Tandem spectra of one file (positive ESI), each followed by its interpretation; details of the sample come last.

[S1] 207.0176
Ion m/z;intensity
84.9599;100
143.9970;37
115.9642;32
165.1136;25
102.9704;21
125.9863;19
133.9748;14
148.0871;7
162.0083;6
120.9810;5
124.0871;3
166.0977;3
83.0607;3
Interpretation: Likely inorganic or metal-containing ion. Retention time: 454 s.

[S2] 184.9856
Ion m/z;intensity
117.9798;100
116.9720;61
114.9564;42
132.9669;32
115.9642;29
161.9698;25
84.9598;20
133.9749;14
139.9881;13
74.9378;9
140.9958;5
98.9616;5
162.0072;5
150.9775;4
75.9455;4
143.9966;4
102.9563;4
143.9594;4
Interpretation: Likely inorganic or metal-containing ion. Retention time: 440 s.

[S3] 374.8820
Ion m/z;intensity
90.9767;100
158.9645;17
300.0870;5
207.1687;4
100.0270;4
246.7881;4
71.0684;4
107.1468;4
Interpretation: Likely inorganic or metal-containing ion. Retention time: 451 s.

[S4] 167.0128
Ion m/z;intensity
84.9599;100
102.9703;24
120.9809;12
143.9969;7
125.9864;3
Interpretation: Likely inorganic or metal-containing ion. Retention time: 441 s.

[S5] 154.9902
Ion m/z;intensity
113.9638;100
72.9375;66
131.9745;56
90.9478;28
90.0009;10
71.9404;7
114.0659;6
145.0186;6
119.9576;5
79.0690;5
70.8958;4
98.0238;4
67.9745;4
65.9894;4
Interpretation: Likely inorganic or metal-containing ion. Retention time: 444 s.

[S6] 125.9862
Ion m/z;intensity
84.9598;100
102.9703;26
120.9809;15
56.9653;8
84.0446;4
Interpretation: Likely calcium adduct ion: CaC3H4NO2+. Retention time: 432 s.

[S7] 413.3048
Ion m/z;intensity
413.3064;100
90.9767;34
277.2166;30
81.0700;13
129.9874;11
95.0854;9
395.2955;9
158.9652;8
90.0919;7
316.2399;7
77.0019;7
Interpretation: Ion formula C27H41O3+; adduct and structure open. Class: Steroids and steroid derivatives. A better scan would help confirm this. Retention time: 439 s.
Possible structures for C27H40O3 [M+H]+ (probability): CC(CCCC(C)C1CCC2C3CCC4=CC(=O)C=CC4(C)C3CCC12C)C(=O)O 0.30; CC(C)C(=O)CCC(C)C1CCC2C3C4OC4C4=CC(=O)CCC4(C)C3CCC12C 0.03; other 0.67
Peak assignments: 81.0700 = C6H9+; 95.0854 = C7H11+; 277.2166 = C18H29O2+; 316.2399 = C21H32O2+•; 395.2955 = C27H39O2+; 413.3064 = C27H41O3+ (precursor)

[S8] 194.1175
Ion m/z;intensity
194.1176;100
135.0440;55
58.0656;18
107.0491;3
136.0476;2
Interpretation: Tentatively (4-carboxyphenyl)methyl-trimethylazanium, C[N+](C)(C)Cc1ccc(C(=O)O)cc1 (C11H16NO2, [M]+). Retention time: 436 s.
Possible structures for C11H16NO2 [M]+ (probability): (4-carboxyphenyl)methyl-trimethylazanium, C[N+](C)(C)Cc1ccc(C(=O)O)cc1 0.58; (3-carboxyphenyl)methyl-trimethylazanium, C[N+](C)(C)Cc1cccc(C(=O)O)c1 0.06; other 0.36
Peak assignments: 58.0656 = C3H8N+; 107.0491 = C7H7O+; 135.0440 = C8H7O2+; 194.1176 = C11H16NO2+ (precursor)

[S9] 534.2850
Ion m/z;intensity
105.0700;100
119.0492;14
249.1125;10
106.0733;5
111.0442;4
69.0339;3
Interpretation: Tentative formulas, best first: C32H40NO6+ 0.73. Assuming C32H40NO6+: main product ions: 249.1125 C14H17O4+, 119.0492 C8H7O+, 105.0700 C8H9+. Retention time: 445 s.

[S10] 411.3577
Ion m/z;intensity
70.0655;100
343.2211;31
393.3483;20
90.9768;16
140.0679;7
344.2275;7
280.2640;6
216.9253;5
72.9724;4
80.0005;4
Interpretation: Tentative composition C24H47N2O3+. Retention time: 431 s.
Peak assignments: 70.0655 = C4H8N+; 280.2640 = C18H34NO+; 393.3483 = C24H45N2O2+

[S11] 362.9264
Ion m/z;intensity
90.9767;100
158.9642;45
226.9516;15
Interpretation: Likely salt cluster ion: C5H5O10Na6+. Retention time: 431 s.

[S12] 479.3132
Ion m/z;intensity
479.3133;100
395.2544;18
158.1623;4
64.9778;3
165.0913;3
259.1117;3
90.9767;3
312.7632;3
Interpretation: Likely formula C29H44O4 ([M+Na]+, ion C29H44NaO4+). A better scan would help confirm this. Retention time: 438 s.
Peak assignments: 165.0913 = C10H13O2+; 395.2544 = C24H36NaO3+; 479.3133 = C29H44NaO4+ (precursor)

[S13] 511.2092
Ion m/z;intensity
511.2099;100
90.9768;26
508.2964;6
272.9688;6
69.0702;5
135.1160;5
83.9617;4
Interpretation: Tentative composition C30H32NaO6+. A better scan would help confirm this. Retention time: 446 s.

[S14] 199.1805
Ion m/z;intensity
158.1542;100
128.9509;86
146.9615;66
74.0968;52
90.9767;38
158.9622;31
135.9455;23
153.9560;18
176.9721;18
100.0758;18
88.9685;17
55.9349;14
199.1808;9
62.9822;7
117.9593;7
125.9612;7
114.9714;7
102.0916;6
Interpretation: Tentative composition C11H23N2O+. Some main peaks are unassigned, so the spectrum may be mixed. Retention time: 438 s.

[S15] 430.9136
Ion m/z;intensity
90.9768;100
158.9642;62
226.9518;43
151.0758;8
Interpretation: Likely salt cluster ion: C6H6O12Na7+. Retention time: 448 s.

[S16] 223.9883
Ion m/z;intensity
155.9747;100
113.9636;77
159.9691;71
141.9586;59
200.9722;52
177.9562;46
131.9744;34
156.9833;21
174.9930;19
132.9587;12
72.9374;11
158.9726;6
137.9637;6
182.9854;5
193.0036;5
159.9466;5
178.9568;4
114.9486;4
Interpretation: Likely inorganic or metal-containing ion. Retention time: 437 s.

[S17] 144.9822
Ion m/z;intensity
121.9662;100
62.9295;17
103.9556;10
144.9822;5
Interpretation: Likely inorganic or metal-containing ion. Retention time: 446 s.

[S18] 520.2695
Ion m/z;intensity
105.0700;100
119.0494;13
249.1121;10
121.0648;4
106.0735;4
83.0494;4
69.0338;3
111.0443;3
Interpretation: Tentative formulas, best first: C31H38NO6+ 0.76. Assuming C31H38NO6+: fragments: 249.1121 C14H17O4+, 119.0494 C8H7O+, 105.0700 C8H9+. Retention time: 446 s.

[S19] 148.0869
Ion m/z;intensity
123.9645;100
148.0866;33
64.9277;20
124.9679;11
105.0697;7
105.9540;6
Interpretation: Tentative composition C8H10N3+. A better scan would help confirm this. Some main peaks are unassigned, so the spectrum may be mixed. Retention time: 446 s.

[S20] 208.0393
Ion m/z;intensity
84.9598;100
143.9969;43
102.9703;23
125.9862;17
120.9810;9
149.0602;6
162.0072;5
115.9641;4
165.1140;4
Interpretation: Likely calcium adduct ion: CaC7H10N3O2+. Retention time: 451 s.

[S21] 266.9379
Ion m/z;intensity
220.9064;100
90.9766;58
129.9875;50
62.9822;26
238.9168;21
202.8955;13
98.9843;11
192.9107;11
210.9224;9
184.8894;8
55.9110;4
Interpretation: Likely inorganic or metal-containing ion. Retention time: 455 s.

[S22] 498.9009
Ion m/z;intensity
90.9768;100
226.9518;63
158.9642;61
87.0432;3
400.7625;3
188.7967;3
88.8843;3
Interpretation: Likely salt cluster ion: C7H3O10F6Na6+. Retention time: 439 s.

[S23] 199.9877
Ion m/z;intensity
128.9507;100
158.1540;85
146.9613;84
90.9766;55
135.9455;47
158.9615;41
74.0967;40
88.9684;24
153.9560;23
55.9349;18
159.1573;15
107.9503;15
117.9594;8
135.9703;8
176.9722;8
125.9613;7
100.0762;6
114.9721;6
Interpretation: Likely inorganic or metal-containing ion. Retention time: 435 s.

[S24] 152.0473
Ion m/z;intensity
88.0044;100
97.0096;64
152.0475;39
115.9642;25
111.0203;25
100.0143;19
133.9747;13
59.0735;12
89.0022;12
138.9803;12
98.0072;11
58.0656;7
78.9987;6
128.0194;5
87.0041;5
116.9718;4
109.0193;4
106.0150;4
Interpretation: Tentative composition C6H11KNO+. This ion alone may not settle the call. Some main peaks are unassigned, so the spectrum may be mixed. Retention time: 449 s.

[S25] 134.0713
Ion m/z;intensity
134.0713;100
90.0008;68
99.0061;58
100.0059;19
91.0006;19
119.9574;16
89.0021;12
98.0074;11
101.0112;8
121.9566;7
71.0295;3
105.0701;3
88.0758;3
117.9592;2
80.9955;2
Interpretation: Tentative composition C7H8N3+. A better scan would help confirm this. Some main peaks are unassigned, so the spectrum may be mixed. Retention time: 448 s.
